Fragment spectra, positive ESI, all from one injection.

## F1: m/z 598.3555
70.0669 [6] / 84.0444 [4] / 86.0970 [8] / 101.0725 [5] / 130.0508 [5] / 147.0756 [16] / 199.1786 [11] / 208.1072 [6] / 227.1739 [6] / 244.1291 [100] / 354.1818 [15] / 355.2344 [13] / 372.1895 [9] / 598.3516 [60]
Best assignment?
By mass alone: 130.0508 C5H8NO3+, 86.0970 C5H12N+. Eluted at 3.1 min.

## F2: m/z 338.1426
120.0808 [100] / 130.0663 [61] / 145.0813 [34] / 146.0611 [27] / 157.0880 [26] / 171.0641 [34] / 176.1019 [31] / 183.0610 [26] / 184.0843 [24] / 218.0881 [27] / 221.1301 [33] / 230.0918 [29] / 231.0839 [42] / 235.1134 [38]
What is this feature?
By mass alone: 130.0663 C9H8N+, 120.0808 C8H10N+. Often a marker: 130.0663 (indole methylene), 120.0808 (phenylalanine immonium); isomers are possible. Eluted at 3.0 min.

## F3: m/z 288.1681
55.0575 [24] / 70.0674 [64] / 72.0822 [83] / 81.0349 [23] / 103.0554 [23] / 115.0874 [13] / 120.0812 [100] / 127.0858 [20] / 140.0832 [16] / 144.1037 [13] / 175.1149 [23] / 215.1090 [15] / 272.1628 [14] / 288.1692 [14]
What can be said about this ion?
By mass alone: 120.0812 C8H10N+, 115.0874 C5H11N2O+, 103.0554 C8H7+. Often a marker: 120.0812 (phenylalanine immonium); isomers are possible. Eluted at 3.1 min.

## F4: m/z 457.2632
70.0676 [15] / 72.0830 [16] / 84.0460 [14] / 86.0976 [4] / 116.0710 [11] C5H10NO2+ / 118.0861 [20] C5H12NO2+ / 138.0917 [6] C8H12NO+ / 155.1181 [5] C8H15N2O+ / 183.1132 [100] C9H15N2O2+ / 211.1084 [12] C10H15N2O3+ / 229.1379 [96] / 244.1285 [2] / 245.1225 [3] / 373.1824 [2]
Best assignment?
Tentative composition C21H37N4O7+. This scan alone may not settle the call. Eluted at 2.8 min.

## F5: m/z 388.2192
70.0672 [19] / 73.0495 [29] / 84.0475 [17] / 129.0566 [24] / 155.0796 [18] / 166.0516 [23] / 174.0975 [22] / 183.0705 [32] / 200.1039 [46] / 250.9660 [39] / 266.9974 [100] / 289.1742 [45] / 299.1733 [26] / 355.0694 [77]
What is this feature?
Unknown. Eluted at 2.9 min.

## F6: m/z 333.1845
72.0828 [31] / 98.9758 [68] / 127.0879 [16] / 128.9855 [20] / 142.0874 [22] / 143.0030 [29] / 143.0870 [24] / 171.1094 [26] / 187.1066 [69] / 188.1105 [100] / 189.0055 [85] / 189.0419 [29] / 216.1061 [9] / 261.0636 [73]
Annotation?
Tentative composition C14H26N3O6+. The selected precursor is its M+1 isotope peak. Eluted at 2.9 min.

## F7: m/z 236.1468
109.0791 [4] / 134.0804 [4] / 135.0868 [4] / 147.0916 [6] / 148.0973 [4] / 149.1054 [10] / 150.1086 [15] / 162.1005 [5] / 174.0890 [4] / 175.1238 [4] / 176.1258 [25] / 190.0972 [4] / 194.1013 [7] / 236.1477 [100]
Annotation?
Composition C13H19N2O2+; not identified further. The selected precursor is its M+1 isotope peak. Eluted at 2.7 min.

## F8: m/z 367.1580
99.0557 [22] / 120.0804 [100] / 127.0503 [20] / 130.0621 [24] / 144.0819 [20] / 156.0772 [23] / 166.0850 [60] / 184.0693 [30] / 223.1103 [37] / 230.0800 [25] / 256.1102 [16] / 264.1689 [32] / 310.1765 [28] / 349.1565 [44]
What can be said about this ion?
By mass alone: 144.0819 C10H10N+, 127.0503 C5H7N2O2+, 99.0557 C4H7N2O+. Eluted at 3.2 min.

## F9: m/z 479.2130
70.0670 [12] / 84.0453 [12] C4H6NO+ / 136.0766 [43] C8H10NO+ / 165.0548 [22] C9H9O3+ / 182.0802 [34] / 183.1133 [15] C9H15N2O2+ / 193.0978 [18] C10H13N2O2+ / 229.1181 [10] / 229.1538 [12] / 239.1004 [31] / 245.1155 [14] / 251.0968 [100] C5H16N4NaO6+ / 251.1358 [16] / 415.1640 [9]
Annotation?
Ion C20H32N4NaO8+, likely [M+Na]+ of C20H32N4O8; structure open. This ion alone may not settle the call. Eluted at 2.8 min.

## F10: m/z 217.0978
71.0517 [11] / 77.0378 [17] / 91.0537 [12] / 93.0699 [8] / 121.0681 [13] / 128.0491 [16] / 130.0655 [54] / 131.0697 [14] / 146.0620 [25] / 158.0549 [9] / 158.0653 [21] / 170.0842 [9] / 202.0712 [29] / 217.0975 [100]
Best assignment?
Ion C12H13N2O2+, likely [M+H]+ of C12H12N2O2; structure open. Eluted at 2.8 min.

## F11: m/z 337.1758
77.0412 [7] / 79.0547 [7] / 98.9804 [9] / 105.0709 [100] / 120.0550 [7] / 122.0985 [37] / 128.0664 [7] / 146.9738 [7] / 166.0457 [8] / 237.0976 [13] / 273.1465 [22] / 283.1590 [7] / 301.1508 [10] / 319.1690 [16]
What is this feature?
By mass alone: 105.0709 C8H9+, 79.0547 C6H7+. Eluted at 2.7 min.

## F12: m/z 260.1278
51.0271 [4] / 77.0403 [33] / 86.0978 [5] C5H12N+ / 91.0557 [22] / 93.0709 [15] C7H9+ / 103.0557 [27] C8H7+ / 121.0651 [100] C8H9O+ / 122.0605 [44] C7H8NO+ / 132.1025 [4] / 140.0690 [5] / 143.1181 [4] / 146.0565 [3] / 242.1171 [45] C15H16NO2+ / 260.1273 [15] C15H18NO3+ precursor
Which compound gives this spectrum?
Ion C15H18NO3+, likely [M+H]+ of C15H17NO3; structure open. Eluted at 3.0 min.

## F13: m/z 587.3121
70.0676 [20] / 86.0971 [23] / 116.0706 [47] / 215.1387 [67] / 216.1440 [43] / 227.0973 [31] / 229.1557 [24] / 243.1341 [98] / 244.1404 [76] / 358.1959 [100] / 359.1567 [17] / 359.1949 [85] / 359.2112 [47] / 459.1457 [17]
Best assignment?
By mass alone: 116.0706 C5H10NO2+, 86.0971 C5H12N+. Often a marker: 86.0971 (leucine or isoleucine immonium); isomers are possible. Eluted at 2.8 min.

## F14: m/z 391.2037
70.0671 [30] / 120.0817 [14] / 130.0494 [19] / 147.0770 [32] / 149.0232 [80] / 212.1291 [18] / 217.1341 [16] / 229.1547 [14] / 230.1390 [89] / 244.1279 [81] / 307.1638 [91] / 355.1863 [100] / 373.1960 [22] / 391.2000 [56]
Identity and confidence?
Precursor loses H2O to 373.1960. By mass alone: 120.0817 C8H10N+. Eluted at 3.1 min.

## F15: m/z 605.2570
70.0679 [12] / 136.0760 [34] C8H10NO+ / 185.0906 [8] / 195.0712 [13] / 203.1043 [100] / 240.1004 [12] / 261.1144 [6] / 284.1456 [8] / 286.1673 [9] / 366.1711 [24] C22H24NO4+ / 403.1605 [28] / 462.1806 [10] C24H24N5O5+ / 490.1568 [7] C21H24N5O9+ / 605.2610 [72] C27H37N6O10+ precursor
What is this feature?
Ion C27H37N6O10+, likely [M+H]+ of C27H36N6O10; structure open. Eluted at 2.9 min.

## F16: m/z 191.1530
56.9682 [5] / 67.0545 [4] C5H7+ / 131.0582 [7] / 135.0941 [5] / 145.0749 [7] / 146.0880 [9] / 147.0953 [11] / 149.1069 [18] C9H13N2+ / 160.0967 [5] / 161.1075 [61] C10H13N2+ / 173.1057 [22] / 175.1215 [23] / 176.1324 [18] C11H16N2+• / 191.1547 [100] C12H19N2+ precursor
What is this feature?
Tentative composition C12H19N2+. The call may need more than this one scan. Eluted at 2.9 min.

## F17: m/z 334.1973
70.0666 [13] / 74.0617 [42] / 86.0975 [27] C5H12N+ / 112.0764 [16] C6H10NO+ / 130.0870 [100] C6H12NO2+ / 134.0793 [13] / 157.0970 [28] C7H13N2O2+ / 169.1285 [13] / 175.1064 [63] / 187.1075 [13] C8H15N2O3+ / 187.1445 [22] C9H19N2O2+ / 203.1017 [43] / 233.1492 [31] C10H21N2O4+ / 272.1603 [45] C12H22N3O4+
What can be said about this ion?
Tentatively Thr-Thr-Leu, CC(C)CC(NC(=O)C(NC(=O)C(N)C(C)O)C(C)O)C(=O)O or a related isomer (C14H27N3O6, [M+H]+). Eluted at 2.9 min.
Candidates for C14H27N3O6 [M+H]+, with the chance of each: 15% Thr-Thr-Leu, CC(C)CC(NC(=O)C(NC(=O)C(N)C(C)O)C(C)O)C(=O)O; 11% Thr-Thr-Ile, CCC(C)C(NC(=O)C(NC(=O)C(N)C(C)O)C(C)O)C(=O)O; 74% none of these

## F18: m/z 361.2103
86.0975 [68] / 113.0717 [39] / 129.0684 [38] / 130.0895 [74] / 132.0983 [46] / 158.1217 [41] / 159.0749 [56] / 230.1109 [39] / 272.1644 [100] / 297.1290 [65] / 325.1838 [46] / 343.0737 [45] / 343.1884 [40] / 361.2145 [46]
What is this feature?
By mass alone: 113.0717 C5H9N2O+, 86.0975 C5H12N+. Often a marker: 86.0975 (leucine or isoleucine immonium); isomers are possible. Eluted at 2.7 min.

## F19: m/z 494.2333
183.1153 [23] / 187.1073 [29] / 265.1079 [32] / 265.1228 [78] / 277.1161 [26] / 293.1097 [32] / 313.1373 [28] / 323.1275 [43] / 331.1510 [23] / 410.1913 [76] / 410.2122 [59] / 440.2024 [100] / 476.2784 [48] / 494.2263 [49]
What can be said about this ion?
Precursor loses 3 H2O to 440.2024. Eluted at 2.8 min.

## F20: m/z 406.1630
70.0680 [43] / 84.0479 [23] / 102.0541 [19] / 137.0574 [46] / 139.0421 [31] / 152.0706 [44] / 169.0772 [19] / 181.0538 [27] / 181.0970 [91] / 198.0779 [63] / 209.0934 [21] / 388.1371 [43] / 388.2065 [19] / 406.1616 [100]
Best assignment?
By mass alone: 102.0541 C4H8NO2+. Eluted at 2.9 min.

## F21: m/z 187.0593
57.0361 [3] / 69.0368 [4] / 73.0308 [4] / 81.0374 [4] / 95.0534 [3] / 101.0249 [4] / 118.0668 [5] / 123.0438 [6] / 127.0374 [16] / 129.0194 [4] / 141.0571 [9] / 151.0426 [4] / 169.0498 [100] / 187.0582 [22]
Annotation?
Precursor loses H2O to 169.0498. Formula candidates: C8H11O5+ (34% of fragment height). Top candidate: [M+H]+ of C8H10O5. If C8H11O5+: peaks explained: 169.0498 C8H9O4+, 123.0438 C7H7O2+. Eluted at 2.8 min.

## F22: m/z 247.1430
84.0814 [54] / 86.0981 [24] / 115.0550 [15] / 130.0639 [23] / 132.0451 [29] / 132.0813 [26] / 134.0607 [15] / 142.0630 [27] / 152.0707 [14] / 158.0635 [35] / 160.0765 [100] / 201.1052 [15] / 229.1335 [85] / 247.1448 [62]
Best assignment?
Precursor loses H2O to 229.1335. Formula candidates: C14H19N2O2+ (61% of fragment height). If C14H19N2O2+: fragment formulas: 229.1335 C14H17N2O+, 160.0765 C10H10NO+, 152.0707 C8H10NO2+, 134.0607 C8H8NO+, 132.0813 C9H10N+, 132.0451 C8H6NO+, 115.0550 C9H7+, 84.0814 C5H10N+. Eluted at 2.9 min.

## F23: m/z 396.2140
70.0672 [7] / 86.0968 [21] C5H12N+ / 91.0550 [12] C7H7+ / 110.0763 [12] / 119.0479 [9] / 120.0807 [31] C8H10N+ / 136.0755 [100] C8H10NO+ / 142.0847 [8] / 156.0782 [14] C6H10N3O2+ / 187.1107 [11] C11H13N3+• / 213.0876 [12] C9H13N2O4+ / 249.1195 [10] / 249.1609 [70] C14H21N2O2+ / 277.1577 [11] C18H19N3+•
What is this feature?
Tentatively Leu-Tyr-Thr, CC(C)CC(N)C(=O)NC(Cc1ccc(O)cc1)C(=O)NC(C(=O)O)C(C)O or a related isomer (C19H29N3O6, [M+H]+). Eluted at 2.8 min.

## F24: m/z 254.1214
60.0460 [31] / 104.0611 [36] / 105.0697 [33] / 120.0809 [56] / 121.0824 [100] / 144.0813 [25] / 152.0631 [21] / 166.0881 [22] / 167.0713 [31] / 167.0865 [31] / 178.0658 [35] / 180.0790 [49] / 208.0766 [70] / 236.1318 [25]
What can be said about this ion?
By mass alone: 120.0809 C8H10N+, 105.0697 C8H9+. Often a marker: 120.0809 (phenylalanine immonium); isomers are possible. Eluted at 2.7 min.

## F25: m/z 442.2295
84.0467 [34] / 130.0493 [44] C5H8NO3+ / 147.0784 [100] C8H9N3+• / 196.0569 [18] C4H10N3O6+ / 197.1288 [50] C10H17N2O2+ / 200.1038 [18] C8H14N3O3+ / 201.0882 [33] C8H13N2O4+ / 213.0894 [21] C12H11N3O+• / 218.1115 [52] / 227.1060 [18] / 301.1117 [27] / 358.1460 [34] / 424.2147 [18] / 442.2289 [62] C19H32N5O7+ precursor
What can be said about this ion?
Tentative composition C19H32N5O7+. Eluted at 3.2 min.

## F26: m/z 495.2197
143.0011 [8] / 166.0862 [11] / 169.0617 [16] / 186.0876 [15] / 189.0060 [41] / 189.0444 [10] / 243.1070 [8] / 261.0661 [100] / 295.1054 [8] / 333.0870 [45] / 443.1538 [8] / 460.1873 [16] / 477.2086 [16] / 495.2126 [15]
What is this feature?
Precursor loses H2O to 477.2086. Formula candidates: C19H36N4O9P+ (91% of fragment height). Eluted at 2.9 min.

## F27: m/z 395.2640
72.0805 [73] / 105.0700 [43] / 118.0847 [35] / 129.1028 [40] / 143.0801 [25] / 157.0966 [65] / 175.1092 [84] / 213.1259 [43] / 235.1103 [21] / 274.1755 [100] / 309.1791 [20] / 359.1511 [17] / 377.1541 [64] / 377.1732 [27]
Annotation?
By mass alone: 105.0700 C8H9+, 72.0805 C4H10N+. Eluted at 2.7 min.

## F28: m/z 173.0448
55.0220 [74] / 70.0767 [2] / 73.0289 [100] C3H5O2+ / 76.0239 [13] / 101.0239 [95] C4H5O3+ / 103.0331 [21]
Annotation?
Ion C7H9O5+, likely [M+H]+ of C7H8O5; structure open. Eluted at 2.8 min.

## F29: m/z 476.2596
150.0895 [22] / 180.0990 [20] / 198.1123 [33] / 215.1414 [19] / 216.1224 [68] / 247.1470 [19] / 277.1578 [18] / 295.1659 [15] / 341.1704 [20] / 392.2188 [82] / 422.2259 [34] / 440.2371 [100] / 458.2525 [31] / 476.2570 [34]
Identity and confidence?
Precursor loses H2O to 458.2525. Eluted at 2.9 min.

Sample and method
Source given for the study: vinegar
MS platform: Agilent 5977B,  TripleTOF5600
Sample metadata: material: commercial vinegar
Project: Comprehensive Metabolomic Comparison of Five Cereal Vinegars Using Non-Targeted and Chemical Isotope Labeling LC-MS Analysis
